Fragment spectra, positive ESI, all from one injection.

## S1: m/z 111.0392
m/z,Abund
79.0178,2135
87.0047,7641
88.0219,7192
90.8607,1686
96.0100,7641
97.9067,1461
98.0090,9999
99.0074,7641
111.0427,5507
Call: No annotation. Elutes at 0.9 min.

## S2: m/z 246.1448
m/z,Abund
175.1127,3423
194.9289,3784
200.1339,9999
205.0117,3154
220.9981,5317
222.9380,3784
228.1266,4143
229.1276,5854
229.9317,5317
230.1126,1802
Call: The ion is C10H20N3O4+. A better scan would help confirm this. Much of the strong signal is not assigned to this ion. Elutes at 0.8 min.

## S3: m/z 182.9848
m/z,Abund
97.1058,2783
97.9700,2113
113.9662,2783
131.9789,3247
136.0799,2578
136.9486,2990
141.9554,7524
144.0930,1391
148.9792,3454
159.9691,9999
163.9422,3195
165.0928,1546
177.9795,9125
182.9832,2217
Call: Likely inorganic or metal-containing ion. A better scan would help confirm this. Elutes at 0.9 min.

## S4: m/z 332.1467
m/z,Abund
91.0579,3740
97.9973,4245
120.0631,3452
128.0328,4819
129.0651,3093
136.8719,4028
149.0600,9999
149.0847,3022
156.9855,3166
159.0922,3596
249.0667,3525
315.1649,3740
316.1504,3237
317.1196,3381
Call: Tentative composition C18H22NO5+. A better scan would help confirm this. Much of the strong signal is not assigned to this ion. Elutes at 1.0 min.

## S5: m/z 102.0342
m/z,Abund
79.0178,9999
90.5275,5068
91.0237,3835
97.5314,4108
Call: Tentative composition C7H4N+. May be an in-source fragment. Much of the strong signal is not assigned to this ion. Elutes at 1.0 min.

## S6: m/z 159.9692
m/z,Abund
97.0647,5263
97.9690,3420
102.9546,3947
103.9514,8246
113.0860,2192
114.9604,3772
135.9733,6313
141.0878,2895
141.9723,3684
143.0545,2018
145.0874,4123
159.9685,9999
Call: Tentative composition C4H2NO4S+. A better scan would help confirm this. Much of the strong signal is not assigned to this ion. Elutes at 0.9 min.

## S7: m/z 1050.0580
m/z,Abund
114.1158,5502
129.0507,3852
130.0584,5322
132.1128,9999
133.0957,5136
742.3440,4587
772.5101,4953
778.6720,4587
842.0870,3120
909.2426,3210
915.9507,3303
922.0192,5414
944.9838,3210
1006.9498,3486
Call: Small ions: 133.0957 C5H13N2O2+, 132.1128 C5H14N3O+. Elutes at 1.0 min.

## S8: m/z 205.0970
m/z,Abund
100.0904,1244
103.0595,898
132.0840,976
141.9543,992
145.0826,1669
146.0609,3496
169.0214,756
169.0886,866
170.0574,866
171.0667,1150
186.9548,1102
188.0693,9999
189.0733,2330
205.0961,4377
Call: Likely Tryptophan, NC(Cc1c[nH]c2ccccc12)C(=O)O (C11H12N2O2, [M+H]+). Likely class: Indoles and derivatives. A better scan would help confirm this. Elutes at 1.0 min.
Peak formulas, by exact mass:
146.0609 = C9H8NO+ (C2H5NO lost)
188.0693 = C11H10NO2+ (NH3 lost)
205.0961 = precursor
Structure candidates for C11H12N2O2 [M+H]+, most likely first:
Tryptophan, NC(Cc1c[nH]c2ccccc12)C(=O)O 79%
none of these 21%

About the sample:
Sample origin: Homo sapiens
MS platform: maXis
This injection: clinical group: healthy; treatment: common beauty products applied; method: C18 positive ESI, maXis Q-TOF; time: week 5.5; material: skin swab, Foot
Title: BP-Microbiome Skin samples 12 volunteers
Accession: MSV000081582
